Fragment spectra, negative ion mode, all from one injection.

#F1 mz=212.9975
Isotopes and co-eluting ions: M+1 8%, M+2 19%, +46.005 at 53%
m/z 104.994 / 3.4 <C4F3->, 116.995 / 6.2 <C5F3- loss of C2H2F2O2>, 125.001 / 2.9 <C4HF4- loss of C3HFO2>, 128.995 / 7.0, 129.014 / 1.8, 134.006 / 3.1, 137.001 / 1.8 <C5HF4- loss of C2HFO2>, 143.012 / 1.8, 144.989 / 16.8, 145.007 / 9.5, 149.001 / 3.3 <C6HF4- loss of CHFO2>, 164.996 / 16.8, 169.086 / 2.2, 172.985 / 14.1, 173.002 / 2.9, 192.991 / 15.9 <C7HF4O2- loss of HF>, 193.010 / 3.0, 212.997 / 100.0 <precursor>
Result: Likely formula C7H3F5O2 ([M-H]-, ion C7H2F5O2-). (p = 0.87). tR 330 s. CE 40.

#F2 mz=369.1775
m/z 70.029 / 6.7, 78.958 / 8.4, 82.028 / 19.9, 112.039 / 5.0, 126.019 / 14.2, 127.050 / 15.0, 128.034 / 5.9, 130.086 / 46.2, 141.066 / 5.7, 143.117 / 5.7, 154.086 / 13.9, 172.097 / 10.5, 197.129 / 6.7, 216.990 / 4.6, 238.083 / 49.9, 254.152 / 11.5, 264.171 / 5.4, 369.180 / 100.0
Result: Ranked ion formulas (unconfirmed): C16H25N4O6- (86% of fragment height). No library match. The spectrum may be mixed. tR 329 s. CE 40.

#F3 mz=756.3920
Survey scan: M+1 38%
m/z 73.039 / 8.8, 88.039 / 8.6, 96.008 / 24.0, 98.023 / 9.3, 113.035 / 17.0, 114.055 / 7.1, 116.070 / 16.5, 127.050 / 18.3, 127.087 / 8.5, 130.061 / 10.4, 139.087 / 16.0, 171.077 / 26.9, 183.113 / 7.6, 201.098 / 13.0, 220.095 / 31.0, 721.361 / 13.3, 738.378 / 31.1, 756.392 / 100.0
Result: Losses from the precursor: H2O to 738.378. No formula scored well. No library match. tR 328 s. CE 40.

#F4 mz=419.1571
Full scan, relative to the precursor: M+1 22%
m/z 59.013 / 1.7, 172.087 / 1.4, 198.067 / 8.3 <C11H8N3O->, 214.098 / 1.7, 241.073 / 63.7, 242.079 / 17.2, 243.088 / 7.8, 256.096 / 3.3 <C15H14NO3->, 257.104 / 4.9 <C13H13N4O2->, 285.099 / 9.8, 299.114 / 2.0, 311.113 / 1.7, 353.125 / 1.4, 359.132 / 1.3, 376.141 / 3.5, 377.146 / 4.4 <C17H21N4O6- loss of C2H2O>, 401.146 / 3.7 <C19H21N4O6- loss of H2O>, 419.157 / 100.0 <precursor>
Result: Likely formula C19H24N4O7 ([M-H]-, ion C19H23N4O7-). Class: Pteridines and derivatives. (p = 0.72). tR 331 s. CE 40.
Structure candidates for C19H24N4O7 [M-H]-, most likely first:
  CC(=O)N1c2cc(C)c(C)cc2N(CC(O)C(O)C(O)CO)c2[nH]c(=O)[nH]c(=O)c21 (in silico), p=0.11
  Cc1cc2nc3c(=O)n(C(C)O)c(=O)nc-3n(CC(O)C(O)C(O)CO)c2cc1C, p=0.03
  something else, p=0.86

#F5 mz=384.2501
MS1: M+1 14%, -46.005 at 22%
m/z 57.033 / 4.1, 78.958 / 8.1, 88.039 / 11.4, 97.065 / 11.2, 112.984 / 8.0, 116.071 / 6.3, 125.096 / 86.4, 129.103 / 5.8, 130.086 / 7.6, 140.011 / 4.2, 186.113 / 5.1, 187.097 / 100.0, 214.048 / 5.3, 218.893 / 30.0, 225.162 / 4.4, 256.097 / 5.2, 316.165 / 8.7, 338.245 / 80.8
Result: Losses from the precursor: CH2O2 to 338.245. Ranked ion formulas (unconfirmed): C19H34N3O5- (69% of fragment height); C17H39NO6P- (73% of fragment height). If C19H34N3O5-: fragment formulas: 338.245 C18H32N3O3-, 225.162 C17H21-, 187.097 C9H15O4-, 186.113 C9H16NO3-, 130.086 C6H12NO2-, 129.103 C6H13N2O-, 125.096 C8H13O-, 116.071 C5H10NO2-, 97.065 C6H9O-, 88.039 C3H6NO2-, 57.033 C3H5O-. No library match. tR 331 s. CE 40.

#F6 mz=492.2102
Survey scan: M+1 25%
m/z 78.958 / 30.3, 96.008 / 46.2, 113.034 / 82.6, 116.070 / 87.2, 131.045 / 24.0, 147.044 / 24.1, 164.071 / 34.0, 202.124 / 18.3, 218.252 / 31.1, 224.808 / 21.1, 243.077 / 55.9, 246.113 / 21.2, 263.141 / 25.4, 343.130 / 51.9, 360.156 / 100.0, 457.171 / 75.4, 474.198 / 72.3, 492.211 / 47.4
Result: Losses from the precursor: H2O to 474.198, H2O + NH3 to 457.171. No formula scored well. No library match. tR 328 s. CE 40.

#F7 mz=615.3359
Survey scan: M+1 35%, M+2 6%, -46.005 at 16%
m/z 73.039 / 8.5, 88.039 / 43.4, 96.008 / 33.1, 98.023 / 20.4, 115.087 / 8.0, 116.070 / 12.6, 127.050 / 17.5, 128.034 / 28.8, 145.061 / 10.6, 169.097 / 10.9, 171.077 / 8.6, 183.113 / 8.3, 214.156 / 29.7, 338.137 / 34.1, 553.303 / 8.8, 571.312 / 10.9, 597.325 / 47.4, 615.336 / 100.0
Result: Losses from the precursor: H2O to 597.325. No formula scored well. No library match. tR 330 s. CE 40.

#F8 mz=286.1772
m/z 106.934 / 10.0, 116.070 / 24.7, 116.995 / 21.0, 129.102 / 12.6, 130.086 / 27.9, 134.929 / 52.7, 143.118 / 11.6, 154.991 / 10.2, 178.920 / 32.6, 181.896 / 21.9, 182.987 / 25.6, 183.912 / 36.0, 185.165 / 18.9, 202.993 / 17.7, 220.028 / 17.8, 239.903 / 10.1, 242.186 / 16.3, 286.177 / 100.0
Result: Likely formula C13H25N3O4 ([M-H]-, ion C13H24N3O4-). The spectrum may be mixed. tR 328 s. CE 40.

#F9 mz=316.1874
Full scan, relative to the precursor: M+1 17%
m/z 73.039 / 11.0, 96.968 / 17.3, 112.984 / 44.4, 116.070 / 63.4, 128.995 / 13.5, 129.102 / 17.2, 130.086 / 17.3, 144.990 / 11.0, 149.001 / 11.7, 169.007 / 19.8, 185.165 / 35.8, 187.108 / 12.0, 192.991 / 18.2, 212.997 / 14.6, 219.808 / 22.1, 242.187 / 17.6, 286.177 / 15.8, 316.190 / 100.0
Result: Losses from the precursor: CH2O to 286.177, C2H2O3 to 242.187. No formula scored well. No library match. tR 328 s. CE 40.

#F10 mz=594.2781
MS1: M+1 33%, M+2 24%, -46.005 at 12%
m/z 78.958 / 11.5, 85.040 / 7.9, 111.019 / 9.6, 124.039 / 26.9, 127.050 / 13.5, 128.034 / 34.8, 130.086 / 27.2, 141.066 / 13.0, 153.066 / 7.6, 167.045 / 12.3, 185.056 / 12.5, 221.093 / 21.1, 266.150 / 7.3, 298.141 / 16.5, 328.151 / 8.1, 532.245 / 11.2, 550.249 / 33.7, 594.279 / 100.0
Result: No formula scored well. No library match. tR 331 s. CE 40.

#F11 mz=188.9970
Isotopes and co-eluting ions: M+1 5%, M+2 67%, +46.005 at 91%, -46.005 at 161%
m/z 68.994 / 17.6 <CF3->, 72.992 / 8.4, 87.924 / 10.4, 92.994 / 17.1 <C3F3- loss of C2H2F2O2>, 100.968 / 30.3, 103.919 / 6.2, 104.994 / 15.9 <C4F3- loss of CH2F2O2>, 118.994 / 50.2 <C4HF2O2- loss of CHF3>, 120.990 / 14.0 <C4F3O- loss of CH2F2O>, 121.008 / 6.1, 125.001 / 12.9 <C4HF4- loss of CHFO2>, 140.995 / 12.4, 144.958 / 7.7, 145.007 / 13.6 <C4H2F5- loss of CO2>, 148.985 / 10.2, 168.991 / 22.3 <C5HF4O2- loss of HF>, 169.009 / 9.2, 188.998 / 100.0 <precursor>
Result: Best ion formula, uncertain: C5H2F5O2-. (p = 0.58). tR 329 s. CE 40.

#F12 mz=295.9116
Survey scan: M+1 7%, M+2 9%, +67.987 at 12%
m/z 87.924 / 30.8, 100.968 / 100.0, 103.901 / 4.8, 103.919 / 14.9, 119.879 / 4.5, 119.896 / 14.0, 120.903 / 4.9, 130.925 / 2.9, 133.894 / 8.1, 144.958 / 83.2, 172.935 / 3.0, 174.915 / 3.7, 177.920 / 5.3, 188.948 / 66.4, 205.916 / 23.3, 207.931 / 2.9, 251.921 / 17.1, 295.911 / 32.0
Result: Likely inorganic or metal-containing ion. (p = 0.80). tR 329 s. CE 40.

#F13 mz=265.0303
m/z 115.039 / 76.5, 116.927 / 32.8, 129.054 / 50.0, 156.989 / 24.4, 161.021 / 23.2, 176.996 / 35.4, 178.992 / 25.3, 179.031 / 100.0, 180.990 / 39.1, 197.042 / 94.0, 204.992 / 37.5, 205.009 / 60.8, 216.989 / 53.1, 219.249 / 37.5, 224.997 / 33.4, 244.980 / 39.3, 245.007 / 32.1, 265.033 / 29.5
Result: Losses from the precursor: C2H4O2 to 205.009. No formula scored well. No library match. The spectrum may be mixed. tR 332 s. CE 40.

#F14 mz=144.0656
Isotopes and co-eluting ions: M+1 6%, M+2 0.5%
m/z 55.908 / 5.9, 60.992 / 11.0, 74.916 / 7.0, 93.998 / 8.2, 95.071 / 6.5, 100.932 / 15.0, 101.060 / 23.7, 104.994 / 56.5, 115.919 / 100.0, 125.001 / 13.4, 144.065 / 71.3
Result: Best ion formula, uncertain: C6H10NO3-. This spectrum alone may not be enough to confirm it. Some main peaks are unassigned, so the spectrum may be mixed. tR 328 s. CE 40.

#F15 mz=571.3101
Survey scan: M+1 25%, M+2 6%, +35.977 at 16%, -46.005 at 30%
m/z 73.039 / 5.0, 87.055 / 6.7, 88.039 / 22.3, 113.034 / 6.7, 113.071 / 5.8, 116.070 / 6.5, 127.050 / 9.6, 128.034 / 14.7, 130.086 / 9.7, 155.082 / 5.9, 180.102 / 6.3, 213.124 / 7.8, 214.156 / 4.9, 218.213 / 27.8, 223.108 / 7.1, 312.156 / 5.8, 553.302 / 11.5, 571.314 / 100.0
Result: No formula scored well. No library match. tR 331 s. CE 40.

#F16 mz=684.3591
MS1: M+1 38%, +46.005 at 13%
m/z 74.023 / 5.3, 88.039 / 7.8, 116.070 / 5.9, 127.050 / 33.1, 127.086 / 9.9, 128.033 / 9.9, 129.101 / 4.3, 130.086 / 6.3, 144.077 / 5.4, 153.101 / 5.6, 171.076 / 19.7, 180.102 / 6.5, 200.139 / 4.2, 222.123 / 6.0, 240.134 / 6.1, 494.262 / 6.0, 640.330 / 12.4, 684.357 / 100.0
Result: No formula scored well. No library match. tR 329 s. CE 40.

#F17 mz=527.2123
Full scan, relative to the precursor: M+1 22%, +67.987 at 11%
m/z 78.958 / 8.1, 88.039 / 6.3 <C3H6NO2->, 119.049 / 6.1 <C8H7O->, 127.050 / 5.9 <C5H7N2O2->, 130.086 / 14.6 <C6H12NO2->, 134.046 / 8.2 <C4H8NO4->, 136.039 / 4.0 <C7H6NO2->, 153.066 / 5.6 <C7H9N2O2->, 169.097 / 7.4 <C8H13N2O2->, 209.090 / 4.0, 213.123 / 4.8 <C10H17N2O3->, 250.080 / 15.8, 272.065 / 4.7 <C13H10N3O4->, 298.107 / 5.4 <C17H16NO4->, 306.141 / 6.7, 377.179 / 7.4 <C18H25N4O5->, 412.187 / 9.1 <C22H26N3O5->, 527.210 / 100.0 <precursor>
Result: Likely formula C26H32N4O8 ([M-H]-, ion C26H31N4O8-). A better scan would help confirm this. (p = 0.93). tR 329 s. CE 40.
Structure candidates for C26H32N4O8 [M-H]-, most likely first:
  NC(Cc1ccccc1)C(=O)NC(CCC(=O)O)C(=O)NC(CO)C(=O)NC(Cc1ccccc1)C(=O)O (in silico), p=0.16
  something else, p=0.84

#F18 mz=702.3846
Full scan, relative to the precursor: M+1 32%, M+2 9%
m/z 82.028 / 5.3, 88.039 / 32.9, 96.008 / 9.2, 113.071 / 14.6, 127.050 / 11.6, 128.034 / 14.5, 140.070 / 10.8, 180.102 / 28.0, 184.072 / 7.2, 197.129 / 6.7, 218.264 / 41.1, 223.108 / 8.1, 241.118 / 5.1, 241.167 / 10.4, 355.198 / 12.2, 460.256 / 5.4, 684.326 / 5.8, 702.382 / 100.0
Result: No formula scored well. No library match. tR 328 s. CE 40.

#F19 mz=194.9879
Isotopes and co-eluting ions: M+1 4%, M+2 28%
m/z 92.928 / 2.2, 126.999 / 2.2, 130.992 / 100.0 <C3F5- loss of CHFO2>, 154.993 / 2.8, 175.000 / 3.8, 194.988 / 7.8 <precursor>
Result: Best ion formula, uncertain: C4HF6O2-. (p = 0.64). tR 329 s. CE 40.
Structure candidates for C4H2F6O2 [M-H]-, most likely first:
  3,3,3-trifluoro-2-(trifluoromethyl)propanoic acid, O=C(O)C(C(F)(F)F)C(F)(F)F, p=0.28
  something else, p=0.72

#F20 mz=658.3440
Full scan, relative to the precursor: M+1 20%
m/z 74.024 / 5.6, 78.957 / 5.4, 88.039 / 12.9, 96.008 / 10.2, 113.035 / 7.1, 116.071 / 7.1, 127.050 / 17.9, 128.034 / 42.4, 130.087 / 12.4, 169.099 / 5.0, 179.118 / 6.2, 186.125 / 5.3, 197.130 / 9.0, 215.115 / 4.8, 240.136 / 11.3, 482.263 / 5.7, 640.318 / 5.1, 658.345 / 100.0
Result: No formula scored well. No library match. tR 330 s. CE 40.

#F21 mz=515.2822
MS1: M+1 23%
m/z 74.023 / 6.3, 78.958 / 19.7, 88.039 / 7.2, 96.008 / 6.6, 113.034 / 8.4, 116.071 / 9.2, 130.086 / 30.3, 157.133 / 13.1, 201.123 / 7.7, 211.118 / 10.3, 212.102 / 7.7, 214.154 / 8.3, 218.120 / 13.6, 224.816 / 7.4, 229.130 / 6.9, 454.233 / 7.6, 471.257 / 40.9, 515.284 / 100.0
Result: No formula scored well. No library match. tR 330 s. CE 40.

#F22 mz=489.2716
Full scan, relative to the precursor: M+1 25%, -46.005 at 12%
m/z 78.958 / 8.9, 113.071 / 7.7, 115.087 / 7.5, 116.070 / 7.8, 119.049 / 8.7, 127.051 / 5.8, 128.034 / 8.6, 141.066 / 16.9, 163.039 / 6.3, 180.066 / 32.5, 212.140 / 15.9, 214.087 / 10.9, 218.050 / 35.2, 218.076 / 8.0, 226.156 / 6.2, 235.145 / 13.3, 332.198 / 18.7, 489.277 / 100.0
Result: No formula scored well. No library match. tR 329 s. CE 40.

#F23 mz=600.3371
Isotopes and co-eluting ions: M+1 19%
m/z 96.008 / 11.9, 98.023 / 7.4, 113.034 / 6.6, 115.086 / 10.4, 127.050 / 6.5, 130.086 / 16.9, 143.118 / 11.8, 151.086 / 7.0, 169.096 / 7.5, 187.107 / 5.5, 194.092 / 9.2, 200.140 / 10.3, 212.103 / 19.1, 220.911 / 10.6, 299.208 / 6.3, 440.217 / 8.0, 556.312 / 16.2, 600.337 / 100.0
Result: No formula scored well. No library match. tR 332 s. CE 40.

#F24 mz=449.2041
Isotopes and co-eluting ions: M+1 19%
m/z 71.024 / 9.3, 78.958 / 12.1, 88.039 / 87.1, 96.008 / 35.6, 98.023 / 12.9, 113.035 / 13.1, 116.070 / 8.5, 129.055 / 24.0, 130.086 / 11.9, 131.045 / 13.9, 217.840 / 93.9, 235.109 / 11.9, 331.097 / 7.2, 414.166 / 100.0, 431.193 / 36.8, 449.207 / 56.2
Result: Losses from the precursor: H2O to 431.193, H2O + NH3 to 414.166. No formula scored well. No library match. tR 331 s. CE 40.

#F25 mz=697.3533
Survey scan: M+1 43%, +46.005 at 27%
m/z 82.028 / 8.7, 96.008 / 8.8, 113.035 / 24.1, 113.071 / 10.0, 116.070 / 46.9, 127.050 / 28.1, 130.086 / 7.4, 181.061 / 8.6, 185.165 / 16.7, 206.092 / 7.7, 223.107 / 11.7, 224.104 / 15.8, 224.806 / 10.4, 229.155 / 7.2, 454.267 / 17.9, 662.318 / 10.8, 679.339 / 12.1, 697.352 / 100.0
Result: Losses from the precursor: H2O to 679.339, H2O + NH3 to 662.318. Ranked ion formulas (unconfirmed): C34H53N2O13- (95% of fragment height). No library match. tR 330 s. CE 40.

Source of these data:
Organism or sample type: Edwardsiella tarda
Mass spectrometer: Agilent 6470A
Preparation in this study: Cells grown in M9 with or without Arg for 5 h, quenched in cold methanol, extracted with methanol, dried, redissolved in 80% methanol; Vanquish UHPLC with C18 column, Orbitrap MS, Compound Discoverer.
Strain: ATCC 15947
Time: 5 h
Treatment: exogenous L-arginine
Medium: M9 minimal medium
Material: Bacterial cells
Study: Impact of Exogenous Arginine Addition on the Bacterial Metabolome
